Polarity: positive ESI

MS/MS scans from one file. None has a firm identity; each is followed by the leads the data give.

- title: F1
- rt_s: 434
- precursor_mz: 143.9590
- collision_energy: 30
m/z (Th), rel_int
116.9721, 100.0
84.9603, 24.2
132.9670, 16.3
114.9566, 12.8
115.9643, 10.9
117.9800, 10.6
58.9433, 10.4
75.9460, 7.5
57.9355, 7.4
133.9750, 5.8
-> Likely inorganic or metal-containing ion. Confidence 0.80.

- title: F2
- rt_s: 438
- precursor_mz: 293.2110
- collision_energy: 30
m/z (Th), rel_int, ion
275.2002, 100.0, 
149.0962, 80.3, C10H13O+ loss of C8H16O2
107.0858, 50.9, C8H11+ loss of C10H18O3
257.1902, 37.0, C18H25O+ loss of 2 H2O
79.0548, 27.5, C6H7+
107.0495, 26.9, C7H7O+ loss of C11H22O2
293.2111, 26.0, C18H29O3+ (precursor)
125.0962, 25.1, C8H13O+ loss of C10H16O2
133.1012, 21.8, C10H13+ loss of C8H16O3
83.0861, 19.3, C6H11+
-> Composition C18H29O3+; not identified further. Confidence 0.99.

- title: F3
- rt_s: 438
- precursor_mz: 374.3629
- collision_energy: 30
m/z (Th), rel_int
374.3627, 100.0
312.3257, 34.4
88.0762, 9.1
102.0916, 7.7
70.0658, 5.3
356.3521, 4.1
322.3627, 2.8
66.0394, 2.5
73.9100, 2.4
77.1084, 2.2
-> Composition C22H48NO3+; not identified further.
